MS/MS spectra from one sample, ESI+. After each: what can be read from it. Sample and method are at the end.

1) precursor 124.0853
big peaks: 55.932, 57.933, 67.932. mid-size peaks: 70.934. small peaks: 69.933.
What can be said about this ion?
Likely inorganic or metal-containing ion. A better scan would help confirm this. Elutes at 53 s.

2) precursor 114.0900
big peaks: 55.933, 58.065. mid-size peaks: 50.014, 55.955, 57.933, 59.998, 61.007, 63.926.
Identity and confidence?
Ion C6H12NO+, likely [M+H]+ of C6H11NO; structure open. Much of the strong signal is not assigned to this ion. Elutes at 60 s.

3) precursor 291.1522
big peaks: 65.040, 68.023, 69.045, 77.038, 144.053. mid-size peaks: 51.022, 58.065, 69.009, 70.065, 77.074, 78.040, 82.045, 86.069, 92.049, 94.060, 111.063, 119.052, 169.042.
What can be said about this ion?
Low-mass fragments fit 70.065 C4H8N+, 69.045 C3H5N2+, 69.009 C2HN2O+, 58.065 C3H8N+. Commonly read as 70.065 (proline immonium), though other structures fit. Elutes at 60 s.

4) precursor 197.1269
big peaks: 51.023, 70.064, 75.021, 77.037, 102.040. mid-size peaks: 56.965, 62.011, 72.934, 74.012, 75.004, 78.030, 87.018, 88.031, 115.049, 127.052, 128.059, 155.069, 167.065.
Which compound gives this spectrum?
Ion C10H17N2O2+, likely [M+H]+ of C10H16N2O2; structure open. A better scan would help confirm this. Elutes at 61 s.
Peak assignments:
  115.049 = C4H7N2O2+ loss of C6H10
  87.018 = C2H3N2O2+ loss of C8H14
  77.037 = C6H5+ loss of C4H12N2O2
  70.064 = C4H8N+ loss of C6H9NO2
  51.023 = C4H3+ loss of C6H14N2O2

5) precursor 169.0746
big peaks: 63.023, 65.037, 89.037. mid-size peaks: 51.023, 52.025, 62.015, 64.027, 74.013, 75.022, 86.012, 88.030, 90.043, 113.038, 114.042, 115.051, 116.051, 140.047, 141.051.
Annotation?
[M+H]+ of C11H8N2; a weak lead is Norharman, c1ccc2c(c1)[nH]c1cnccc12 or something close to it. A better scan would help confirm this. Elutes at 62 s.
Peak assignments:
  113.038 = C9H5+ loss of C2H4N2
  65.037 = C5H5+ loss of C6H4N2
  63.023 = C5H3+ loss of C6H6N2
  51.023 = C4H3+ loss of C7H6N2

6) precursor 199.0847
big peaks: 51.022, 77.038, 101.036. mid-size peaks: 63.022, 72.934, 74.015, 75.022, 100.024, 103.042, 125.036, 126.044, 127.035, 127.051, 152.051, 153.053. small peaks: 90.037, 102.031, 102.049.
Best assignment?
Ion formula probably C12H11N2O+. Another ion of the same compound would help confirm this. Elutes at 62 s.
Peak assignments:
  152.051 = C11H6N+ loss of CH5NO
  77.038 = C6H5+ loss of C6H6N2O
  63.022 = C5H3+ loss of C7H8N2O
  51.022 = C4H3+ loss of C8H8N2O

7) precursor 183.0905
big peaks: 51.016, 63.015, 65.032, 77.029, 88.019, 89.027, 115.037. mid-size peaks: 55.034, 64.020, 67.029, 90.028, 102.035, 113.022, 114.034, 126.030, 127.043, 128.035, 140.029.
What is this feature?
Ion formula probably C12H11N2+. A better scan would help confirm this. Much of the strong signal is not assigned to this ion. Elutes at 67 s.

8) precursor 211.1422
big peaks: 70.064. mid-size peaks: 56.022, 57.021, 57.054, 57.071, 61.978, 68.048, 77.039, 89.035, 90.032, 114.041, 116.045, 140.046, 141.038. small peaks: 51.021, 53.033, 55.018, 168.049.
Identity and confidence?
Ion C11H19N2O2+, likely [M+H]+ of C11H18N2O2; structure open. A better scan would help confirm this. Elutes at 71 s.
Peak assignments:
  90.032 = C6H4N+ loss of C5H15NO2
  89.035 = C2H5N2O2+ loss of C9H14
  77.039 = C6H5+ loss of C5H14N2O2
  70.064 = C4H8N+ loss of C7H11NO2
  68.048 = C4H6N+ loss of C7H13NO2
  57.071 = C4H9+ loss of C7H10N2O2
Candidates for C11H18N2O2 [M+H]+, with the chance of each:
  Cyclo(proline-leucine), CC(C)CC1NC(=O)C2CCCN2C1=O 0.12
  1-[2-(pyrrolidine-1-carbonyl)pyrrolidin-1-yl]ethanone, CC(=O)N1CCCC1C(=O)N1CCCC1 0.05
  other 0.83

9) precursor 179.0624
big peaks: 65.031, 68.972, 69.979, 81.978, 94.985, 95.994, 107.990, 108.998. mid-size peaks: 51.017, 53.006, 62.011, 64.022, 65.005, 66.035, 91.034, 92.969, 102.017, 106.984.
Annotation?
Ion formula probably C9H11N2S+. A better scan would help confirm this. Much of the strong signal is not assigned to this ion. Elutes at 73 s.

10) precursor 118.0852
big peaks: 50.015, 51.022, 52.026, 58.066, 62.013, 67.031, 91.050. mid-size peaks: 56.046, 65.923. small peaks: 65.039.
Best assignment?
Ion formula probably C5H12NO2+. Elutes at 76 s.
Peak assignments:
  65.039 = C5H5+ loss of 2 H2O + NH3
  58.066 = C3H8N+ loss of C2H4O2
  51.022 = C4H3+ loss of CH9NO2

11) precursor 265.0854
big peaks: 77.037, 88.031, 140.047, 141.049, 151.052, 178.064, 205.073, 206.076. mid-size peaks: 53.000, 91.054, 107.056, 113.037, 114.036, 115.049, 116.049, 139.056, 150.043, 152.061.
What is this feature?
Ion formula probably C15H14NaO3+. Another ion of the same compound would help confirm this. Elutes at 77 s.
Peak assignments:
  91.054 = C7H7+ loss of C8H7NaO3
  53.000 = CH2NaO+

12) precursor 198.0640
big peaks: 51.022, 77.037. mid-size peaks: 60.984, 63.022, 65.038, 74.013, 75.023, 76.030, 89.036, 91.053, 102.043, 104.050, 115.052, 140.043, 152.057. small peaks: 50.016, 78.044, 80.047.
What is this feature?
Ion formula probably C11H8N3O+. Possibly formed in the source. Elutes at 79 s.
Peak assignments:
  115.052 = C9H7+ loss of C2HN3O
  77.037 = C6H5+ loss of C5H3N3O
  65.038 = C5H5+ loss of C6H3N3O
  63.022 = C5H3+ loss of C6H5N3O
  51.022 = C4H3+ loss of C7H5N3O

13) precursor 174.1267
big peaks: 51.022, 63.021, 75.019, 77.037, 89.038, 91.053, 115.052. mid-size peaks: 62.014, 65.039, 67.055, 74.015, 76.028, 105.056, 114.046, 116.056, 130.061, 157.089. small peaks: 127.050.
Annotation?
Tentatively 2,2,4-Trimethyl-1,2-dihydroquinoline, CC1=CC(C)(C)Nc2ccccc21 (C12H15N, [M+H]+). Elutes at 79 s.
Peak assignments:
  91.053 = C7H7+ loss of C5H9N
  89.038 = C7H5+ loss of C5H11N
  77.037 = C6H5+ loss of C6H11N
  67.055 = C5H7+ loss of C7H9N
  65.039 = C5H5+ loss of C7H11N
  51.022 = C4H3+ loss of C8H13N
Candidates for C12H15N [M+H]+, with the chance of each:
  2,2,4-Trimethyl-1,2-dihydroquinoline, CC1=CC(C)(C)Nc2ccccc21 0.54
  other 0.46

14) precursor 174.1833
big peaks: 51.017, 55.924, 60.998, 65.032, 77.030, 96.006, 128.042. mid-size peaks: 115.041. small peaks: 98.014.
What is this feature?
Ion formula probably C10H24NO+. A better scan would help confirm this. Much of the strong signal is not assigned to this ion. Elutes at 82 s.

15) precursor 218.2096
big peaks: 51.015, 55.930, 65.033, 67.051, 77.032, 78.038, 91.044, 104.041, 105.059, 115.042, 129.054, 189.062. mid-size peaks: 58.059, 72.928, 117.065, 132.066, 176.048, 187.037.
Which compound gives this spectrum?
Ion formula probably C12H28NO2+. A better scan would help confirm this. Much of the strong signal is not assigned to this ion. Elutes at 83 s.

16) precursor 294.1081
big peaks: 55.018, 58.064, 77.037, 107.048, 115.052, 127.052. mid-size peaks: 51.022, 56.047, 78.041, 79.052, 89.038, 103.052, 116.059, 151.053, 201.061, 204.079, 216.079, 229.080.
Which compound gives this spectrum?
Formula candidates: C13H16N3O5+ (score 0.46, explains 88%). Low-mass fragments fit 58.064 C3H8N+, 55.018 C3H3O+. Elutes at 86 s.

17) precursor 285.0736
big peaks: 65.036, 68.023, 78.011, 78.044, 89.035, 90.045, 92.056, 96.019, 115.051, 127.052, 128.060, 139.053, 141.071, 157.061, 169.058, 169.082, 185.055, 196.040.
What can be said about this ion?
Ion formula C16H13O5+; adduct and structure open. Much of the strong signal is not assigned to this ion. Elutes at 90 s.

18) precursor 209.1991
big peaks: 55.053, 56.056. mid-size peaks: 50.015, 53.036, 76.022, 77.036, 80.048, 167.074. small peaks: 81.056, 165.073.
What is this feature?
Ion formula C13H25N2+; adduct and structure open. A better scan would help confirm this. Elutes at 90 s.
Peak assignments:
  80.048 = C5H6N+ loss of C8H19N
  55.053 = C4H7+ loss of C9H18N2

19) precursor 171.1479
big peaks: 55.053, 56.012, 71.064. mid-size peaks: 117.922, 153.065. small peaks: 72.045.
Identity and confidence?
Ion C9H19N2O+, likely [M+H]+ of C9H18N2O; structure open. A better scan would help confirm this. Elutes at 93 s.
Peak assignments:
  72.045 = C3H6NO+ loss of C6H13N
  56.012 = C2H2NO+ loss of C7H17N
  55.053 = C4H7+ loss of C5H12N2O

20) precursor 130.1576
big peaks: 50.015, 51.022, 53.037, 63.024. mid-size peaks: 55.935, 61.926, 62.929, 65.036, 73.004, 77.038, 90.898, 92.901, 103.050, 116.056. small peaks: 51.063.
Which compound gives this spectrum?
Ion formula probably C8H20N+. A better scan would help confirm this. Elutes at 96 s.

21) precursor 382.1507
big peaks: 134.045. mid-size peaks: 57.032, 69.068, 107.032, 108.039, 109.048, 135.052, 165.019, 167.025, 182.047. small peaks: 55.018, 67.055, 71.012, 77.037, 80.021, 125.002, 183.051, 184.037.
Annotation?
Tentatively CSc1nc(NCC=C(C)C)c2ncn(C3OC(CO)C(O)C3O)c2n1 (C16H23N5O4S, [M+H]+). Likely class: Purine nucleosides. Elutes at 97 s.
Peak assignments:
  183.051 = C6H7N4O3+ loss of C10H17NOS
  165.019 = C8H5O4+
  71.012 = C3H3O2+
  69.068 = C5H9+
  67.055 = C5H7+
Candidates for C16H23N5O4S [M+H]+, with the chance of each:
  CSc1nc(NCC=C(C)C)c2ncn(C3OC(CO)C(O)C3O)c2n1 0.61
  other 0.39

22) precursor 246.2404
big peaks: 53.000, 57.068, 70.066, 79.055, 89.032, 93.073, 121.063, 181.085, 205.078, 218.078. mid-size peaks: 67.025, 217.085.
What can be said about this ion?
Ion formula probably C14H32NO2+. A better scan would help confirm this. Much of the strong signal is not assigned to this ion. Elutes at 99 s.

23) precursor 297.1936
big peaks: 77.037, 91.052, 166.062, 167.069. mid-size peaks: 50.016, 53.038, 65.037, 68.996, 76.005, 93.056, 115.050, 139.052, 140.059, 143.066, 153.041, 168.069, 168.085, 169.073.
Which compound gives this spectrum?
Ion C19H25N2O+, likely [M+H]+ of C19H24N2O; structure open. A better scan would help confirm this. Elutes at 99 s.
Peak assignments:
  91.052 = C7H7+
  77.037 = C6H5+
  65.037 = C5H5+
  53.038 = C4H5+

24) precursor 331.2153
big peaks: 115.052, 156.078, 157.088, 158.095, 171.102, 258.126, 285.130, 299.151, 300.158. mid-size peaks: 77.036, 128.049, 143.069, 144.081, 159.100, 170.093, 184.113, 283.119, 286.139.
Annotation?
Tentatively CN1C(=CC2=[N+](C)c3ccccc3C2(C)C)C(C)(C)c2ccccc21 (C23H27N2, [M]+). Much of the strong signal is not assigned to this ion. Elutes at 104 s.

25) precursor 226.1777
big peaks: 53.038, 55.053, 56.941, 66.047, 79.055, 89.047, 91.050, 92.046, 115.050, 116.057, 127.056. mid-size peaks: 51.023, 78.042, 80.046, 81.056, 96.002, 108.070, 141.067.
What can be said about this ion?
Low-mass fragments fit 55.053 C4H7+. Elutes at 106 s.

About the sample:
Organism: Antarctic bacteria
Acquired on: Agilent QTOF
Preparation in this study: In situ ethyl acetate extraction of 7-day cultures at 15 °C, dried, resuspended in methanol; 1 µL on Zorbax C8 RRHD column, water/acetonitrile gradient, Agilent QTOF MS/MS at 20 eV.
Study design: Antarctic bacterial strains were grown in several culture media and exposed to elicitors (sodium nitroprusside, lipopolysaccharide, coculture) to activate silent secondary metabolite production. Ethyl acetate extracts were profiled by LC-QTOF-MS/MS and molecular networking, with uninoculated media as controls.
Medium: ES
Title: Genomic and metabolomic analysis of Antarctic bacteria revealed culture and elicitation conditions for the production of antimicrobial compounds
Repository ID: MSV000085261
